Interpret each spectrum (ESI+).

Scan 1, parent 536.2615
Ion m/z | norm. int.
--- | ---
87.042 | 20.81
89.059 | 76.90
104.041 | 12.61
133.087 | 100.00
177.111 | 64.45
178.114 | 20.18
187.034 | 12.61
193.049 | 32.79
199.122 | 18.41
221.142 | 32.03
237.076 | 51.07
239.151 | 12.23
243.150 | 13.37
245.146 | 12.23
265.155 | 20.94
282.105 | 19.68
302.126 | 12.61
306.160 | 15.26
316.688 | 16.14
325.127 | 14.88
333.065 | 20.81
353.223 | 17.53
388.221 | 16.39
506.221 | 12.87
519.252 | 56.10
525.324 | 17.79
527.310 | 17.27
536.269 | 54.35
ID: Fragments with one fitting formula: 89.059 C4H9O2+, 87.042 C4H7O2+. Retention time: 3.5 min.

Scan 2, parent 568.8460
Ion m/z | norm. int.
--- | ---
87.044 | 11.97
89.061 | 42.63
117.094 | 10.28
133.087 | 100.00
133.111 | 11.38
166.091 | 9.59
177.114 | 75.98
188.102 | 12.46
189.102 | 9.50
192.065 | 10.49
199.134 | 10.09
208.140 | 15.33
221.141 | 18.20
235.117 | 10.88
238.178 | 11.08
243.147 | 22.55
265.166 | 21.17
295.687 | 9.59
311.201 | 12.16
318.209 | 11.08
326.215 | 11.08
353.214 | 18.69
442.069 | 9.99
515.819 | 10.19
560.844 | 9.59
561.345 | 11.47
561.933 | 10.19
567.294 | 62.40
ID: Fragments with one fitting formula: 89.061 C4H9O2+, 87.044 C4H7O2+. Retention time: 3.5 min.

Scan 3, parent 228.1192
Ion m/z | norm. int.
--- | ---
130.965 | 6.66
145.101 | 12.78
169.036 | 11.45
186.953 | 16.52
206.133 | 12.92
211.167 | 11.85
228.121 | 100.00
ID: Tentative composition C9H19NNaO4+. This ion alone may not settle the call. Retention time: 3.8 min.

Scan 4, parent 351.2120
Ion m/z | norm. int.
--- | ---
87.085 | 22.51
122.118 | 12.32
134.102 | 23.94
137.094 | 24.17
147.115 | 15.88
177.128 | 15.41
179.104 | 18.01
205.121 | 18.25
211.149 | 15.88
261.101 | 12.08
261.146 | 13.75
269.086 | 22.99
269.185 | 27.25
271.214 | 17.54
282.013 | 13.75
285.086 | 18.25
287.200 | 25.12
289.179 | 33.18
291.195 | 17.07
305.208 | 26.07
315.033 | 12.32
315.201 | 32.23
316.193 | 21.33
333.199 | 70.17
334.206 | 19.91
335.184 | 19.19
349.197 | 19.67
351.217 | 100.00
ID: Tentative composition C20H31O5+. A better scan would help confirm this. Retention time: 3.8 min.

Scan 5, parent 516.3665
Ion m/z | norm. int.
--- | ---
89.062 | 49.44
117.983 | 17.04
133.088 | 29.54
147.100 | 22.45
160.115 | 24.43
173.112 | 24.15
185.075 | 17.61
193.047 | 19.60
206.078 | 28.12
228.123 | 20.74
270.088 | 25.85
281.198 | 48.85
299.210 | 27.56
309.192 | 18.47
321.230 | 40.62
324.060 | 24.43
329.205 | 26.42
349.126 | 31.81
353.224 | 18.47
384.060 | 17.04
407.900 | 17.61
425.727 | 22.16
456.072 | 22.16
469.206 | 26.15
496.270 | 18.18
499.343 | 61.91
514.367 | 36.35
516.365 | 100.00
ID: Losses from the precursor: NH3 to 499.343. Fragments with one fitting formula: 89.062 C4H9O2+. Candidate ion formulas, none certain: C26H50N3O7+ 0.11. Retention time: 3.9 min.

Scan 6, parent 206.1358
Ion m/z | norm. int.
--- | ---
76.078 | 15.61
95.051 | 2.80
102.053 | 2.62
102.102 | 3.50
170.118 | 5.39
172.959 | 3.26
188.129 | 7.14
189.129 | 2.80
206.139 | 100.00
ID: Likely Dexpanthenol, CC(C)(CO)C(O)C(=O)NCCCO (C9H19NO4, [M+H]+). Retention time: 3.9 min.

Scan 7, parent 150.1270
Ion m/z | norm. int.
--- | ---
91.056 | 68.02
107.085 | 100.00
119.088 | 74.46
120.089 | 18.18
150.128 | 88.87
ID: Ion formula C10H16N+; adduct and structure open. A better scan would help confirm this. Retention time: 3.9 min.

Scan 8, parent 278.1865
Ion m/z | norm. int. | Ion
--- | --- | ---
91.054 | 2.04 | C7H7+
93.076 | 1.71 | 
117.059 | 1.25 | 
129.066 | 1.22 | 
137.095 | 1.03 | 
153.125 | 0.77 | 
155.081 | 0.94 | 
177.070 | 0.91 | C14H9+
178.080 | 3.29 | 
179.085 | 2.36 | C14H11+ loss of C6H13N
187.115 | 1.23 | 
189.079 | 1.15 | 
190.077 | 0.94 | 
191.085 | 6.50 | C15H11+ loss of C5H13N
192.091 | 2.77 | 
203.086 | 1.09 | 
204.102 | 1.26 | 
205.014 | 1.04 | 
205.096 | 4.16 | 
217.096 | 1.87 | 
219.110 | 0.78 | 
231.215 | 0.84 | 
233.134 | 15.10 | C18H17+ loss of C2H7N
234.129 | 3.23 | C17H16N+ loss of C3H8
258.223 | 0.78 | 
261.182 | 2.35 | 
276.167 | 1.02 | 
278.189 | 100.00 | precursor
ID: Ion formula C20H24N+; adduct and structure open. A better scan would help confirm this. Estimated probability 0.93. Retention time: 4.1 min.

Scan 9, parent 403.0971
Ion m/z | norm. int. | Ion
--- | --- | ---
121.028 | 2.88 | 
149.023 | 5.92 | C8H5O3+
193.050 | 100.00 | C10H9O4+
194.056 | 6.32 | 
221.167 | 2.17 | 
237.074 | 38.62 | C12H13O5+
238.079 | 5.90 | 
277.222 | 2.51 | 
297.039 | 6.32 | C16H9O6+
341.066 | 25.10 | C18H13O7+ loss of C2H6O2
341.134 | 3.05 | 
342.073 | 4.53 | 
350.211 | 2.14 | 
359.078 | 26.56 | C18H15O8+ loss of C2H4O
360.079 | 5.87 | 
361.091 | 2.17 | 
376.871 | 2.22 | 
385.094 | 53.71 | C20H17O8+ loss of H2O
385.159 | 5.07 | 
386.094 | 13.87 | 
401.239 | 2.62 | 
ID: [M+H]+ of C20H18O9; best candidate, uncertain: O=C(O)c1ccc(C(=O)OCCOC(=O)c2ccc(C(=O)OCCO)cc2)cc1. Estimated probability 0.56. Retention time: 4.2 min.
Chance of each structure for C20H18O9 [M+H]+: 0.56 O=C(O)c1ccc(C(=O)OCCOC(=O)c2ccc(C(=O)OCCO)cc2)cc1 | 0.03 O=C(O)c1ccc(C(=O)OCCOCCOC(=O)c2ccc(C(=O)O)cc2)cc1 | 0.41 other

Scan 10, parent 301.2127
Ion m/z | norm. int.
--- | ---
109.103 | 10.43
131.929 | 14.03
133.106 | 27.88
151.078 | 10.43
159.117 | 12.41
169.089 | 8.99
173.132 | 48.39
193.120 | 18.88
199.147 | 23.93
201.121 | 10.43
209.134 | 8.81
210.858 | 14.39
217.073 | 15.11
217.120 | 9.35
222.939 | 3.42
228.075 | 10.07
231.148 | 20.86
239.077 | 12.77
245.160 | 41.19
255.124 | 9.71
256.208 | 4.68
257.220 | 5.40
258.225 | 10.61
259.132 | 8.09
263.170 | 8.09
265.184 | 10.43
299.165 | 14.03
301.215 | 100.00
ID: Tentative composition C20H29O2+. A better scan would help confirm this. Retention time: 4.3 min.

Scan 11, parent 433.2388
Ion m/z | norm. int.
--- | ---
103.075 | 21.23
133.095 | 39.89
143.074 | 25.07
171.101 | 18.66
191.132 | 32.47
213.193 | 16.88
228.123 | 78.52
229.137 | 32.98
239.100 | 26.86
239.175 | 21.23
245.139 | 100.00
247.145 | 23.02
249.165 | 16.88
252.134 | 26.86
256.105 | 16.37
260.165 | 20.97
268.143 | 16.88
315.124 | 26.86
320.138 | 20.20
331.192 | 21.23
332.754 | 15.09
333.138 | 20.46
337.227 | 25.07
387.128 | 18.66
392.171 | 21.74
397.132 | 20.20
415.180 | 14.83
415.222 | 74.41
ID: Tentative composition C21H37O9+. A better scan would help confirm this. Some main peaks are unassigned, so the spectrum may be mixed. Retention time: 4.3 min.

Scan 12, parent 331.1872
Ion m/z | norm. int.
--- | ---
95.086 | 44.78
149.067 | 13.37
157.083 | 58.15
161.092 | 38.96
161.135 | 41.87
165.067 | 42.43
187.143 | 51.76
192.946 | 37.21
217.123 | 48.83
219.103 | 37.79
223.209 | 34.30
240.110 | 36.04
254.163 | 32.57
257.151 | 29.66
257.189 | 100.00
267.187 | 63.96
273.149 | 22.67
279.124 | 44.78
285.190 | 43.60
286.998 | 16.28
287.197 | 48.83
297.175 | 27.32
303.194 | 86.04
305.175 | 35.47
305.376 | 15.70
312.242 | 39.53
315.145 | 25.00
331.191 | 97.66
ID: Tentative composition C20H27O4+. A better scan would help confirm this. Retention time: 4.4 min.

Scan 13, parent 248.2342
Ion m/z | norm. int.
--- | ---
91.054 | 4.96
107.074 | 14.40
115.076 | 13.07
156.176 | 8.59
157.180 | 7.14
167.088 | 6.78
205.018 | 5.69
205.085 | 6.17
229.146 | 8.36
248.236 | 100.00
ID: Tentative composition C17H30N+. A better scan would help confirm this. Retention time: 4.4 min.

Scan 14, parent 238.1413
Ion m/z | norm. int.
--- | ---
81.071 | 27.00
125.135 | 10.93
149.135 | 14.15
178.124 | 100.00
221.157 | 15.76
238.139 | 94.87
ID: Fragments with one fitting formula: 81.071 C6H9+. Candidate ion formulas, none certain: C13H20NO3+ 0.20. Retention time: 4.4 min.

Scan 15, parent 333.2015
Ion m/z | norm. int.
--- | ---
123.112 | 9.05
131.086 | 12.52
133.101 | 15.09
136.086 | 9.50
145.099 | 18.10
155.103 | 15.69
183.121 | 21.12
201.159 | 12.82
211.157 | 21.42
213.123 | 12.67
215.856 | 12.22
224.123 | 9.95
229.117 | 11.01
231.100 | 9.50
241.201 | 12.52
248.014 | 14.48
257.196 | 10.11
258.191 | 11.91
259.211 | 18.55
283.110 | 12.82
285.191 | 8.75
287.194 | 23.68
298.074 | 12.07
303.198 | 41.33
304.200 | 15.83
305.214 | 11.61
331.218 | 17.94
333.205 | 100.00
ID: Tentative composition C20H29O4+. A better scan would help confirm this. Retention time: 4.4 min.

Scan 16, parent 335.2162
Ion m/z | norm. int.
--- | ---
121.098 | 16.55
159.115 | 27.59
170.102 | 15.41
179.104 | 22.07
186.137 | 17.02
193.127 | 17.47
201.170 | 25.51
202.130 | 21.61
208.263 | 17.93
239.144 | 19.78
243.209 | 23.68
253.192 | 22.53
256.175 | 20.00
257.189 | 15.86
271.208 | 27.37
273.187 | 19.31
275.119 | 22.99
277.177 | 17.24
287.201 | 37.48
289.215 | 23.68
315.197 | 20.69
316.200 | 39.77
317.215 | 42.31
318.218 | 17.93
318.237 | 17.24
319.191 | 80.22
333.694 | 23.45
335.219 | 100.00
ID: Tentative composition C20H29O4+. What was isolated is the M+2 isotope of that ion. Retention time: 4.5 min.

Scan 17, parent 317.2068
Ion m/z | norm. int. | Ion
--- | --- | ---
109.101 | 5.76 | C8H13+
119.087 | 6.30 | C9H11+
121.105 | 11.32 | 
124.123 | 5.55 | 
139.077 | 5.42 | C8H11O2+
145.103 | 4.47 | 
159.116 | 4.54 | C12H15+
161.095 | 6.98 | C11H13O+
185.131 | 4.61 | C14H17+
197.093 | 4.88 | 
197.131 | 14.43 | C15H17+
207.101 | 6.98 | C12H15O3+
209.123 | 5.08 | 
211.146 | 25.68 | C16H19+
215.143 | 11.45 | C15H19O+
242.170 | 5.96 | 
242.197 | 5.08 | 
253.200 | 19.92 | 
254.202 | 9.35 | 
255.211 | 15.44 | C19H27+ loss of CH2O3
264.089 | 4.61 | 
271.208 | 60.01 | C19H27O+ loss of CH2O2
276.162 | 4.95 | 
289.212 | 10.30 | C19H29O2+ loss of CO
297.181 | 5.76 | 
299.199 | 11.79 | C20H27O2+ loss of H2O
301.218 | 14.77 | 
317.209 | 100.00 | precursor
ID: Tentative composition C20H29O3+. A better scan would help confirm this. Estimated probability 0.85. Retention time: 4.5 min.

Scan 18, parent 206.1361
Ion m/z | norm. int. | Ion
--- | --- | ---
102.052 | 49.66 | 
103.074 | 65.96 | C5H11O2+
142.125 | 41.13 | 
158.117 | 61.02 | C8H16NO2+ loss of CH4O2
170.118 | 95.75 | C9H16NO2+ loss of 2 H2O
175.110 | 51.06 | 
188.127 | 100.00 | C9H18NO3+ loss of H2O
ID: [M+H]+ of C9H19NO4; a weak lead is Dexpanthenol, CC(C)(CO)C(O)C(=O)NCCCO or something close to it. A better scan would help confirm this. Estimated probability 0.66. Retention time: 4.5 min.
Chance of each structure for C9H19NO4 [M+H]+: 0.34 Dexpanthenol, CC(C)(CO)C(O)C(=O)NCCCO | 0.66 other

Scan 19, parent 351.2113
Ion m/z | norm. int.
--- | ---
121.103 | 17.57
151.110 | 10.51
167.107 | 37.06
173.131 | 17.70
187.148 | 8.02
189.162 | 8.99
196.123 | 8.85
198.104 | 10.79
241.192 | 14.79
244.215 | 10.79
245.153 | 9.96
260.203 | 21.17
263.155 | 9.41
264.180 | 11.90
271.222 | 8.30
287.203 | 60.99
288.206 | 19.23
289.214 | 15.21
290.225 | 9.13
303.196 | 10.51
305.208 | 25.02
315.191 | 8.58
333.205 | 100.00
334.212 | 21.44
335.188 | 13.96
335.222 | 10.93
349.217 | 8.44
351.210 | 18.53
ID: Tentative composition C20H29O5+. What was isolated is the M+2 isotope of that ion. Estimated probability 0.60. Retention time: 4.7 min.

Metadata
Sample origin: Homo sapiens
MS platform: maXis
Preparation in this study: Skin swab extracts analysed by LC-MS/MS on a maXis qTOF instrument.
Material: skin swab extract
Dataset: skin swabs
Tags: skin swabs, lesions
